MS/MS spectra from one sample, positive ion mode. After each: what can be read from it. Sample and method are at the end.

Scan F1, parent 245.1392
83.087  20 = C6H11+
93.071  23 = C7H9+
135.081  23 = C9H11O+
149.133  44 = C11H17+ (CH4O5 lost)
153.092  19 = C9H13O2+ (C3H8O3 lost)
166.160  22
167.144  23 = C11H19O+ (CH2O4 lost)
181.087  43 = C10H13O3+ (C2H8O2 lost)
212.165  100
213.168  28
ID: Likely formula C12H20O5 ([M+H]+, ion C12H21O5+). Retention time: 526 s.

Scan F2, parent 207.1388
105.071  37 = C8H9+
119.086  64 = C9H11+ (C4H8O2 lost)
133.102  45
147.081  50 = C10H11O+ (C3H8O lost)
147.117  65 = C11H15+ (C2H4O2 lost)
149.097  56 = C10H13O+ (C3H6O lost)
161.133  46 = C12H17+ (CH2O2 lost)
165.092  33 = C10H13O2+ (C3H6 lost)
189.128  38 = C13H17O+ (H2O lost)
207.139  100 = precursor
ID: Composition C13H19O2+; not identified further. A better scan would help confirm this. Retention time: 537 s.

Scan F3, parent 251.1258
81.071  12 = C6H9+
95.086  18 = C7H11+
107.086  13 = C8H11+
109.102  19 = C8H13+
119.086  12 = C9H11+
121.102  18
123.081  26
123.117  20 = C9H15+
191.107  26
251.126  100 = precursor
ID: Likely formula C12H20O4 ([M+Na]+, ion C12H20NaO4+). A better scan would help confirm this. Retention time: 569 s.

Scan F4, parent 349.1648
81.071  39 = C6H9+
95.086  51 = C7H11+
109.065  41 = C7H9O+
113.060  45 = C6H9O2+
119.086  45 = C9H11+
121.102  56
123.081  74
145.102  47 = C11H13+
289.144  46 = C17H21O4+ (C2H4O2 lost)
349.164  100 = precursor
ID: Tentative composition C19H25O6+. Retention time: 548 s.

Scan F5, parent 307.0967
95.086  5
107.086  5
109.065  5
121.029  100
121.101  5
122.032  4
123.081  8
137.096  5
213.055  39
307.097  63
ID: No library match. Ranked ion formulas (unconfirmed): C19H15O4+ (85% of fragment height); C14H16ClN4O2+ (89% of fragment height). Retention time: 564 s.

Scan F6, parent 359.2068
59.050  100 = C3H7O+
81.034  19 = C5H5O+
87.045  18 = C4H7O2+
97.066  16 = C6H9O+
109.029  35 = C6H5O2+
111.044  25 = C6H7O2+
125.024  22 = C6H5O3+
127.039  15 = C6H7O3+
167.070  20 = C9H11O3+
359.206  46 = precursor
ID: Likely formula C18H30O7 ([M+H]+, ion C18H31O7+). Retention time: 550 s.

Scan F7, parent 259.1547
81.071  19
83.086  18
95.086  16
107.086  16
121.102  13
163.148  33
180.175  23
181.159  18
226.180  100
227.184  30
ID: Tentative composition C13H23O5+. Retention time: 560 s.

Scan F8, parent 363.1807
95.086  38 = C7H11+
97.065  42 = C6H9O+
107.086  39 = C8H11+
109.065  40 = C7H9O+
109.102  37 = C8H13+
119.086  38 = C9H11+
123.081  42
285.149  37 = C18H21O3+ (C2H6O3 lost)
303.159  38 = C18H23O4+ (C2H4O2 lost)
363.179  100 = precursor
ID: Tentative composition C20H27O6+. Retention time: 552 s.

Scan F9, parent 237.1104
121.102  23
123.081  59
135.081  21 = C9H11O+
137.097  32
149.097  24 = C10H13O+ (C3H4O3 lost)
172.990  23
177.092  35 = C11H13O2+ (C2H4O2 lost)
177.128  22
179.107  38 = C11H15O2+ (C2H2O2 lost)
237.111  100 = precursor
ID: Tentative composition C13H17O4+. Another ion of the same compound would help confirm this. Retention time: 524 s.

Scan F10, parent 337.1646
81.071  22 = C6H9+
95.086  28 = C7H11+
97.066  25 = C6H9O+
107.086  22 = C8H11+
109.065  24 = C7H9O+
109.102  28 = C8H13+
121.102  29
123.081  51
235.132  21 = C14H19O3+
337.163  100 = precursor
ID: Composition C18H25O6+; not identified further. A better scan would help confirm this. Retention time: 558 s.

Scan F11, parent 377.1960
69.071  37 = C5H9+
81.071  42 = C6H9+
95.086  52 = C7H11+
97.066  47 = C6H9O+
107.086  43 = C8H11+
109.102  38 = C8H13+
113.060  38 = C6H9O2+
123.081  78
299.165  40 = C19H23O3+ (C2H6O3 lost)
377.196  100 = precursor
ID: Likely formula C21H28O6 ([M+H]+, ion C21H29O6+). Retention time: 570 s.

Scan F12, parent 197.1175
95.086  51 = C7H11+
109.102  46 = C8H13+ (C3H4O3 lost)
113.964  100
123.081  55
131.975  85
137.096  71
151.112  37 = C10H15O+ (CH2O2 lost)
155.107  81 = C9H15O2+ (C2H2O lost)
179.107  57 = C11H15O2+ (H2O lost)
197.118  79 = precursor
ID: Composition C11H17O3+; not identified further. Retention time: 547 s.

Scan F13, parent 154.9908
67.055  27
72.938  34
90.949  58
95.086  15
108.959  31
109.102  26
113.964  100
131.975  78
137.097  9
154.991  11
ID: Reads as iron adduct ion (FeC4H7N2O+). Retention time: 533 s.

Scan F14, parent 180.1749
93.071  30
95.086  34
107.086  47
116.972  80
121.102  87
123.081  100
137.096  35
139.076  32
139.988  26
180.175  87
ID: Composition C12H22N+; not identified further. Some main peaks are unassigned, so the spectrum may be mixed. Retention time: 563 s.

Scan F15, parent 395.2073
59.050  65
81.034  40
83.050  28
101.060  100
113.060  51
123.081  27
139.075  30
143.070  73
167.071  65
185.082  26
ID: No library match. Ranked ion formulas (unconfirmed): C21H31O7+ (100% of fragment height). Fragments with one fitting formula: 59.050 C3H7O+. Retention time: 550 s.

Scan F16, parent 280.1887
69.071  13 = C5H9+
81.071  15 = C6H9+
95.086  21 = C7H11+
107.086  13 = C8H11+
109.065  13 = C7H9O+
109.102  21 = C8H13+
121.102  16
123.081  22
221.116  14 = C13H17O3+ (C3H9N lost)
280.188  100
ID: Tentative composition C16H26NO3+. Another ion of the same compound would help confirm this. Retention time: 561 s.

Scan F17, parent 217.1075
83.050  19 = C5H7O+
101.060  19 = C5H9O2+
111.045  50 = C6H7O2+
129.055  33 = C6H9O3+ (C4H8O2 lost)
155.070  100 = C8H11O3+ (C2H6O2 lost)
157.102  17
171.117  15
173.081  84 = C8H13O4+ (C2H4O lost)
175.112  13
217.107  73 = precursor
ID: Tentatively Lactone G (AA-DEG), O=C1CCCCC(=O)OCCOCCO1 (C10H16O5, [M+H]+). Retention time: 549 s.
Chance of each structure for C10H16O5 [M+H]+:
Lactone G (AA-DEG), O=C1CCCCC(=O)OCCOCCO1, p=0.54
something else, p=0.46

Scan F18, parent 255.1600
57.071  14 = C4H9+
95.086  13 = C7H11+
109.102  26 = C8H13+
123.081  12
137.097  15
139.076  16 = C8H11O2+
149.133  13 = C11H17+
151.149  14 = C11H19+
195.139  100 = C12H19O2+ (C2H4O2 lost)
255.159  14 = precursor
ID: Likely formula C14H22O4 ([M+H]+, ion C14H23O4+). Retention time: 528 s.

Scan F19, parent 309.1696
81.071  35 = C6H9+
95.086  43 = C7H11+
107.086  39 = C8H11+
109.065  38 = C7H9O+
109.102  51 = C8H13+
121.101  49
123.081  100
137.096  34
291.160  36 = C17H23O4+ (H2O lost)
309.169  86 = precursor
ID: Tentative composition C17H25O5+. Retention time: 568 s.

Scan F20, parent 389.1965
95.086  45 = C7H11+
97.065  50 = C6H9O+
107.086  38 = C8H11+
109.065  41 = C7H9O+
109.102  38 = C8H13+
113.060  43 = C6H9O2+
119.086  39 = C9H11+
121.101  43
123.081  53
389.198  100 = precursor
ID: Tentative composition C22H29O6+. Retention time: 553 s.

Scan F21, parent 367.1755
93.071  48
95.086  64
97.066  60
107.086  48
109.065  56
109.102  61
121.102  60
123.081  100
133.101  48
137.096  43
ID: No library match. Ranked ion formulas (unconfirmed): C19H27O7+ (100% of fragment height). Top candidate: [M+H]+ of C19H26O7. Assuming C19H27O7+: assigned ions: 109.102 C8H13+, 109.065 C7H9O+, 107.086 C8H11+, 97.066 C6H9O+, 95.086 C7H11+, 93.071 C7H9+. Retention time: 553 s.

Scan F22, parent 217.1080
55.055  12 = C4H7+
83.050  20 = C5H7O+
89.061  11 = C4H9O2+
101.061  19 = C5H9O2+
111.045  49 = C6H7O2+
129.055  33 = C6H9O3+ (C4H8O2 lost)
155.071  100 = C8H11O3+ (C2H6O2 lost)
157.102  14
173.082  77 = C8H13O4+ (C2H4O lost)
217.108  64 = precursor
ID: Tentatively Lactone G (AA-DEG), O=C1CCCCC(=O)OCCOCCO1 or a related isomer (C10H16O5, [M+H]+). Retention time: 515 s.
Chance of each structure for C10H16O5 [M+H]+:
Lactone G (AA-DEG), O=C1CCCCC(=O)OCCOCCO1, p=0.35
something else, p=0.65

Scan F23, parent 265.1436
95.086  26 = C7H11+
107.086  21 = C8H11+
109.102  23 = C8H13+
121.101  23
145.101  21 = C11H13+
159.117  23 = C12H15+
187.112  21 = C13H15O+ (C2H6O3 lost)
205.123  34 = C13H17O2+ (C2H4O2 lost)
233.117  21 = C14H17O3+ (CH4O lost)
265.143  100 = precursor
ID: Tentative composition C15H21O4+. A better scan would help confirm this. Retention time: 554 s.

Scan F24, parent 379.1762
93.071  25 = C7H9+
95.086  24 = C7H11+
97.066  30 = C6H9O+
107.086  29 = C8H11+
109.066  29 = C7H9O+
123.081  42
227.107  25 = C15H15O2+
287.130  25 = C17H19O4+ (C3H8O3 lost)
301.145  30 = C18H21O4+ (C2H6O3 lost)
379.173  100 = precursor
ID: Likely formula C20H26O7 ([M+H]+, ion C20H27O7+). Retention time: 543 s.

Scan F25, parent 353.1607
95.086  62 = C7H11+
97.066  60 = C6H9O+
99.045  51 = C5H7O2+
109.066  57 = C7H9O+
109.102  70 = C8H13+
123.081  100
173.097  54 = C12H13O+
233.118  53 = C14H17O3+
275.129  53 = C16H19O4+ (C2H6O3 lost)
293.140  56 = C16H21O5+ (C2H4O2 lost)
ID: Tentative composition C18H25O7+. Retention time: 512 s.

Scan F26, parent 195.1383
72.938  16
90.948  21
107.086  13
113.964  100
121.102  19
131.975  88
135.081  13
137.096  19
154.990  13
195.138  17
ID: Composition C12H19O2+; not identified further. Some main peaks are unassigned, so the spectrum may be mixed. Retention time: 546 s.

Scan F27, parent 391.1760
95.086  20 = C7H11+
97.066  28 = C6H9O+
107.086  23 = C8H11+
109.065  20 = C7H9O+
119.086  25 = C9H11+
121.102  25
123.081  31
149.023  100 = C8H5O3+
331.154  27 = C19H23O5+ (C2H4O2 lost)
391.174  54 = precursor
ID: Likely formula C21H26O7 ([M+H]+, ion C21H27O7+). A better scan would help confirm this. Retention time: 552 s.
Chance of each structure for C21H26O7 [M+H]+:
Salvinorin B, COC(=O)C1CC(O)C(=O)C2C1(C)CCC1C(=O)OC(c3ccoc3)CC12C, p=0.35
C=C1CC23CC1(O)CCC2C12C=COC(O1)C(C)(C(=O)OC)C2C3C(=O)OC, p=0.14
COC1(C2=CC(=O)OC2O)CC2(C)C(C)CC3OC(=O)C4=CCCC2(O1)C43C, p=0.03
something else, p=0.48

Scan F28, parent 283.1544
95.086  67 = C7H11+
97.066  47 = C6H9O+
107.086  46 = C8H11+
109.065  50 = C7H9O+
123.081  100
177.091  59 = C11H13O2+
191.107  61 = C12H15O2+ (C3H8O3 lost)
205.123  55 = C13H17O2+ (C2H6O3 lost)
251.128  62 = C14H19O4+ (CH4O lost)
283.152  50
ID: Likely formula C15H22O5 ([M+H]+, ion C15H23O5+). Retention time: 548 s.
Chance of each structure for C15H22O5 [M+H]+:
artemisinin, CC1CCC2C(C)C(=O)OC3OC4(C)CCC1C32OO4, p=0.29
COC12OOC(C)(C)C=C1C(=O)C(C)(C)C(=O)C2(C)C, p=0.08
something else, p=0.63

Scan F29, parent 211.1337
81.071  47 = C6H9+
83.087  42 = C6H11+
93.071  36 = C7H9+
107.086  34 = C8H11+
133.102  46
149.133  43 = C11H17+ (CH2O3 lost)
151.112  100 = C10H15O+ (C2H4O2 lost)
166.160  54
179.107  37 = C11H15O2+ (CH4O lost)
211.134  45 = precursor
ID: Likely formula C12H18O3 ([M+H]+, ion C12H19O3+). A better scan would help confirm this. Retention time: 523 s.

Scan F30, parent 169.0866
81.071  49 = C6H9+ (C3H4O3 lost)
95.086  16 = C7H11+ (C2H2O3 lost)
109.066  100 = C7H9O+ (C2H4O2 lost)
109.102  18
111.045  18 = C6H7O2+ (C3H6O lost)
123.081  55
127.076  13 = C7H11O2+ (C2H2O lost)
128.951  26
146.962  34
169.087  23 = precursor
ID: Likely formula C9H12O3 ([M+H]+, ion C9H13O3+). Retention time: 524 s.
Chance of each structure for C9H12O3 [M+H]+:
3-methyl-2-(3-oxobutyl)-2H-furan-5-one, CC(=O)CCC1OC(=O)C=C1C, p=0.24
3,5-dimethyl-5-(2-oxopropyl)furan-2-one, CC(=O)CC1(C)C=C(C)C(=O)O1, p=0.14
CC(=O)CCC1=C(C)COC1=O (in silico), p=0.05
something else, p=0.57

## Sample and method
Listed for the study as a whole: Synechococcus, environmental samples
MS platform: Q Exactive
Method: Pos mode, MS2
Title: Dissolved organic matter and algal extract Interlab Study 2021
